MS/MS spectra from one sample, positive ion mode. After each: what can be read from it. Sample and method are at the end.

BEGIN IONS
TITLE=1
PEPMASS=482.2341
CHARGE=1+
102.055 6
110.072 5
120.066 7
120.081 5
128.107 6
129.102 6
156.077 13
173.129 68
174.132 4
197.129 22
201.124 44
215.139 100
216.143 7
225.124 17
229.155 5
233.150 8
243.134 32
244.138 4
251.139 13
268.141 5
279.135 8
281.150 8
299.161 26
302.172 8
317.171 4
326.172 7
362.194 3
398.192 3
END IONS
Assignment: Best ion formula, uncertain: C19H36N3O11+. Retention time: 47 s.
Peak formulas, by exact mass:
102.055 = C4H8NO2+
110.072 = C5H8N3+
128.107 = C7H14NO+
156.077 = C6H10N3O2+
173.129 = C8H17N2O2+
197.129 = C10H17N2O2+
201.124 = C9H17N2O3+
215.139 = C10H19N2O3+
225.124 = C11H17N2O3+
229.155 = C11H21N2O3+
233.150 = C10H21N2O4+
243.134 = C11H19N2O4+
251.139 = C13H19N2O3+
299.161 = C14H23N2O5+
302.172 = C13H24N3O5+

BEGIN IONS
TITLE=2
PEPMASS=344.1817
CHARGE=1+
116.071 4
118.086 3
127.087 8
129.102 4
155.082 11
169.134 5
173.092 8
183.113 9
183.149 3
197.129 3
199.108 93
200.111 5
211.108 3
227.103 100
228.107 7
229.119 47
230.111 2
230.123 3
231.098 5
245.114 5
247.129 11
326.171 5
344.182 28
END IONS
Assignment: [M+H]+ of C15H25N3O6; a weak lead is Pro-Glu-Val, CC(C)C(NC(=O)C(CCC(=O)O)NC(=O)C1CCCN1)C(=O)O or something close to it. Retention time: 49 s.
Candidates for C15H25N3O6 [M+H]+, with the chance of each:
Pro-Glu-Val, CC(C)C(NC(=O)C(CCC(=O)O)NC(=O)C1CCCN1)C(=O)O: 0.62
not listed: 0.38
Peak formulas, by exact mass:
116.071 = C5H10NO2+
127.087 = C6H11N2O+
155.082 = C7H11N2O2+
169.134 = C9H17N2O+
173.092 = C7H13N2O3+
183.113 = C9H15N2O2+
199.108 = C9H15N2O3+
227.103 = C10H15N2O4+
229.119 = C10H17N2O4+
231.098 = C9H15N2O5+
245.114 = C10H17N2O5+ (loss of C5H9NO)
247.129 = C10H19N2O5+ (loss of C5H7NO)
326.171 = C15H24N3O5+ (loss of H2O)
344.182 = precursor

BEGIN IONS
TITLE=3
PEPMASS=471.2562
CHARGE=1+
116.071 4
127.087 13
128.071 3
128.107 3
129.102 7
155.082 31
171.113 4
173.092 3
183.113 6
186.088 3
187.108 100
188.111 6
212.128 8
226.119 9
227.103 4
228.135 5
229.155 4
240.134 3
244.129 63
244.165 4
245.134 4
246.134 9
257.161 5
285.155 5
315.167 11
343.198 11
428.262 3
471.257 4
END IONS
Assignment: Likely formula C20H34N6O7 ([M+H]+, ion C20H35N6O7+). Retention time: 47 s.
Peak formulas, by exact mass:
116.071 = C5H10NO2+
127.087 = C6H11N2O+
155.082 = C7H11N2O2+
183.113 = C9H15N2O2+
187.108 = C8H15N2O3+
212.128 = C11H18NO3+
226.119 = C10H16N3O3+
227.103 = C10H15N2O4+
228.135 = C10H18N3O3+
244.129 = C10H18N3O4+
257.161 = C11H21N4O3+
285.155 = C12H21N4O4+
315.167 = C13H23N4O5+
343.198 = C15H27N4O5+
471.257 = precursor

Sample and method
Source: Mitsuaria sp. PDC51
Acquired on: Q Exactive
Study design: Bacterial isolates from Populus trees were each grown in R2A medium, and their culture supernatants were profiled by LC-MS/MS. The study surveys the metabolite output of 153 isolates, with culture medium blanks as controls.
Material: culture supernatant
Extract: methanol-water (1:1)
Method: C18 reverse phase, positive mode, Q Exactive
Strain: Mitsuaria sp. PDC51
Medium: R2A
Title: Populus trees 153 microbial isolates
MassIVE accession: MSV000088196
